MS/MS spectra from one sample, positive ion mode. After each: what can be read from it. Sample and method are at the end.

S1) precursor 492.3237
251.0466:51[C12H12O4P+] 307.1087:61[C16H20O4P+] 363.1721:100[C20H28O4P+] 419.2347:40[C24H36O4P+] 475.2974:13[C28H44O4P+]
ID: Tentatively bis(2,4-ditert-butylphenyl) hydrogen phosphate, CC(C)(C)c1ccc(OP(=O)(O)Oc2ccc(C(C)(C)C)cc2C(C)(C)C)c(C(C)(C)C)c1 (C28H43O4P, [M+NH4]+). Class: Organic phosphoric acids and derivatives. Elutes at 5.9 min.
Chance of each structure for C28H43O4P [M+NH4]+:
bis(2,4-ditert-butylphenyl) hydrogen phosphate, CC(C)(C)c1ccc(OP(=O)(O)Oc2ccc(C(C)(C)C)cc2C(C)(C)C)c(C(C)(C)C)c1 64%
bis(2,6-ditert-butylphenyl) hydrogen phosphate, CC(C)(C)c1cccc(C(C)(C)C)c1OP(=O)(O)Oc1c(C(C)(C)C)cccc1C(C)(C)C 4%
bis(3,5-ditert-butylphenyl) hydrogen phosphate, CC(C)(C)c1cc(OP(=O)(O)Oc2cc(C(C)(C)C)cc(C(C)(C)C)c2)cc(C(C)(C)C)c1 3%
other 29%

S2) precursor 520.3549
251.0466:45[C12H12O4P+] 307.1087:65[C16H20O4P+] 363.1721:100[C20H28O4P+] 419.2346:44[C24H36O4P+] 475.2967:18[C28H44O4P+] 520.3535:6[precursor]
ID: Tentatively bis(2,4-ditert-butylphenyl) ethyl phosphate, CCOP(=O)(Oc1ccc(C(C)(C)C)cc1C(C)(C)C)Oc1ccc(C(C)(C)C)cc1C(C)(C)C (C30H47O4P, [M+NH4]+). Elutes at 5.9 min.
Chance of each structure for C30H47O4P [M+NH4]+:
bis(2,4-ditert-butylphenyl) ethyl phosphate, CCOP(=O)(Oc1ccc(C(C)(C)C)cc1C(C)(C)C)Oc1ccc(C(C)(C)C)cc1C(C)(C)C 65%
other 35%

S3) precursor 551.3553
124.0492:3 139.0752:5[C8H11O2+] 167.0709:13[C9H11O3+] 185.0810:28[C9H13O4+] 222.0998:4 439.2229:4 491.3303:5 551.3543:100[precursor]
ID: Likely formula C29H52O8 ([M+Na]+, ion C29H52NaO8+). Elutes at 5.8 min.

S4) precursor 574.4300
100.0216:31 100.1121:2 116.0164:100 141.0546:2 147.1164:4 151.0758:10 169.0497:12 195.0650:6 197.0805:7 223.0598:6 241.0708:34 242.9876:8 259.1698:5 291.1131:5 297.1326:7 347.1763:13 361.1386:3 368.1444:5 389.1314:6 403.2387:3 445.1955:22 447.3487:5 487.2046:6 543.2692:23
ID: Likely formula C31H56O8 ([M+NH4]+, ion C31H60NO8+). Much of the strong signal is not assigned to this ion. Elutes at 5.8 min.

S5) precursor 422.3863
85.1013:19[C6H13+] 89.0598:100 104.0197:3 107.0703:6[C4H11O3+] 133.0857:42 151.0961:5[C6H15O4+] 177.1118:6 195.1228:46[C8H19O5+] 364.9233:3 403.4123:3 405.3589:25[C23H49O5+]
ID: [M+NH4]+ of C23H48O5; a weak lead is 2-[2-[2-(2-pentadecoxyethoxy)ethoxy]ethoxy]ethanol, CCCCCCCCCCCCCCCOCCOCCOCCOCCO or something close to it. Class: Organooxygen compounds. Elutes at 5.8 min.
Chance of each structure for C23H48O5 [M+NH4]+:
2-[2-[2-(2-pentadecoxyethoxy)ethoxy]ethoxy]ethanol, CCCCCCCCCCCCCCCOCCOCCOCCOCCO 51%
other 49%

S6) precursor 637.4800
139.1233:19[C8H15N2+] 150.8871:2 169.0972:3 174.0204:2 177.1389:5[C11H17N2+] 205.1337:11[C12H17N2O+] 205.1702:4[C13H21N2+] 206.1167:8[C12H16NO2+] 223.1445:67[C12H19N2O2+] 230.2799:3 241.1551:4[C12H21N2O3+] 251.0169:2 251.1391:28[C13H19N2O3+] 252.1223:9[C13H18NO4+] 269.1494:100[C13H21N2O4+] 289.1895:3 295.7830:2 311.1607:22[C15H23N2O5+] 317.1877:4 335.1973:22[C18H27N2O4+] 335.2689:25[C20H35N2O2+] 336.1989:12 353.2076:55[C18H29N2O5+] 363.2650:24[C21H35N2O3+] 379.9627:2 381.2747:56[C21H37N2O4+] 395.2910:8[C22H39N2O4+] 423.2873:29[C23H39N2O5+] 441.2958:10[C23H41N2O6+] 458.9203:3 465.3325:62[C26H45N2O5+] 465.3918:3 525.3490:10 553.4199:12[C31H57N2O6+] 577.4580:58[C34H61N2O5+] 637.4818:20[precursor]
ID: Likely formula C36H64N2O7 ([M+H]+, ion C36H65N2O7+). This ion alone may not settle the call. Elutes at 5.9 min.

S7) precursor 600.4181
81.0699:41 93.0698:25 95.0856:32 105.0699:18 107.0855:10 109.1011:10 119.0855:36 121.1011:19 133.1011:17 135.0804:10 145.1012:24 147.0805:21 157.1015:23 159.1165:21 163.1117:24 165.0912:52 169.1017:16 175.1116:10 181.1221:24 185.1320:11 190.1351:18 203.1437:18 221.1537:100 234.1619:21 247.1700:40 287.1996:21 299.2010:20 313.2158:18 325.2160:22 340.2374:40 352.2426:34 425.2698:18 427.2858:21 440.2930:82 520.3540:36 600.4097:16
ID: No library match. Formula: undetermined. Small ions: 169.1017 C13H13+, 159.1165 C12H15+, 157.1015 C12H13+, 145.1012 C11H13+, 133.1011 C10H13+, 121.1011 C9H13+, 119.0855 C9H11+, 109.1011 C8H13+, 107.0855 C8H11+, 105.0699 C8H9+, 95.0856 C7H11+, 93.0698 C7H9+, 81.0699 C6H9+. Elutes at 5.8 min.

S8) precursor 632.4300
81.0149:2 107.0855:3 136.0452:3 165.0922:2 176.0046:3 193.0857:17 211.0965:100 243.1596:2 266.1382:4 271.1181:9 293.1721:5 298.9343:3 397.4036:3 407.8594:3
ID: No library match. Candidate ion formulas, none certain: C32H62N3O7S+ (score 0.26, explains 82%). Elutes at 5.8 min.

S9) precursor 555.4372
107.0492:4[C7H7O+] 121.1009:3 145.1012:4 147.1167:3 162.1277:5[C11H16N+] 163.1118:10[C11H15O+] 181.1223:5[C11H17O2+] 190.1227:23[C12H16NO+] 191.1071:4[C12H15O2+] 208.1333:13[C12H18NO2+] 209.1173:7[C12H17O3+] 218.1179:6[C13H16NO2+] 236.1282:100[C13H18NO3+] 254.1385:94[C13H20NO4+] 366.2640:10[C21H36NO4+] 447.3461:2
ID: Best ion formula, uncertain: C31H59N2O6+. Elutes at 5.9 min.

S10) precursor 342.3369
76.0759:100[C3H10NO+] 87.0436:2 95.0855:5[C7H11+] 98.9389:3 235.8607:3 324.3247:30[C21H42NO+] 325.3095:9[C21H41O2+] 342.3372:30[precursor]
ID: [M+H]+ of C21H43NO2; a weak lead is N-(2-hydroxypropyl)octadecanamide, CCCCCCCCCCCCCCCCCC(=O)NCC(C)O or something close to it. Class: Fatty Acyls. Elutes at 5.8 min.
Chance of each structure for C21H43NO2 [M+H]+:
N-(2-hydroxypropyl)octadecanamide, CCCCCCCCCCCCCCCCCC(=O)NCC(C)O 58%
other 42%

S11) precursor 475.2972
251.0465:86[C12H12O4P+] 307.1087:71[C16H20O4P+] 363.1721:100[C20H28O4P+] 419.2344:16[C24H36O4P+]
ID: Tentatively bis(2,4-ditert-butylphenyl) hydrogen phosphate, CC(C)(C)c1ccc(OP(=O)(O)Oc2ccc(C(C)(C)C)cc2C(C)(C)C)c(C(C)(C)C)c1 (C28H43O4P, [M+H]+). Class: Organic phosphoric acids and derivatives. Elutes at 5.9 min.
Chance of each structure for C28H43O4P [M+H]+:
bis(2,4-ditert-butylphenyl) hydrogen phosphate, CC(C)(C)c1ccc(OP(=O)(O)Oc2ccc(C(C)(C)C)cc2C(C)(C)C)c(C(C)(C)C)c1 59%
other 41%

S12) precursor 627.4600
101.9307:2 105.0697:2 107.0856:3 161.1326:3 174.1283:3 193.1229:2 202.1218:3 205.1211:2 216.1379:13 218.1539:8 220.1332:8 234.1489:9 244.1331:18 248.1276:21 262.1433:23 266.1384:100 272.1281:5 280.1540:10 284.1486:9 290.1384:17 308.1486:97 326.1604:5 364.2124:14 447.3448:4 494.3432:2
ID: Best ion formula, uncertain: C37H64NaO6+. This ion alone may not settle the call. Much of the strong signal is not assigned to this ion. Elutes at 5.8 min.

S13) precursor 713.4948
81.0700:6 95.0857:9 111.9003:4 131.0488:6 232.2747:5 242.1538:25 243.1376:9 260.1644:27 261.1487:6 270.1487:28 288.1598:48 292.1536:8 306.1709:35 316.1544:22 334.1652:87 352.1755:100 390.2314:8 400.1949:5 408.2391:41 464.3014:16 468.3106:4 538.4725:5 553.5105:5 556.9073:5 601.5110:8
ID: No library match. Candidate ion formulas, none certain: C38H69N2O10+ (score 0.15, explains 92%). Small ions: 95.0857 C7H11+, 81.0700 C6H9+. Elutes at 5.8 min.

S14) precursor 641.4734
174.1278:3 188.1438:4 189.1275:6[C13H17O+] 190.1591:4[C13H20N+] 207.1380:6[C13H19O2+] 216.1384:19[C14H18NO+] 217.1226:5[C14H17O2+] 218.1539:3 234.1491:24[C14H20NO2+] 235.1330:15[C14H19O3+] 244.1332:14[C15H18NO2+] 253.1431:10[C14H21O4+] 262.1435:19[C15H20NO3+] 280.1540:100[C15H22NO4+] 298.1643:64[C15H24NO5+] 322.1644:4[C17H24NO5+] 340.1762:8[C17H26NO6+] 410.2897:10[C23H40NO5+] 477.3181:6[C23H45N2O8+]
ID: Best ion formula, uncertain: C35H65N2O8+. Elutes at 5.9 min.

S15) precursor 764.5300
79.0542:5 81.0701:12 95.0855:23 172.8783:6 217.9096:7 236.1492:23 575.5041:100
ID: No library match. Formula: undetermined. Small ions: 95.0855 C7H11+, 81.0701 C6H9+, 79.0542 C6H7+. Elutes at 5.9 min.

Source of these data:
Species: Zea mays, Bacillus subtilis
MS platform: Q-Exactive
Preparation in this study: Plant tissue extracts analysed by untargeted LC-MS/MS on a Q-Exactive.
Run details: material: root; time: time point T3
Data set: Corn Time Laps II
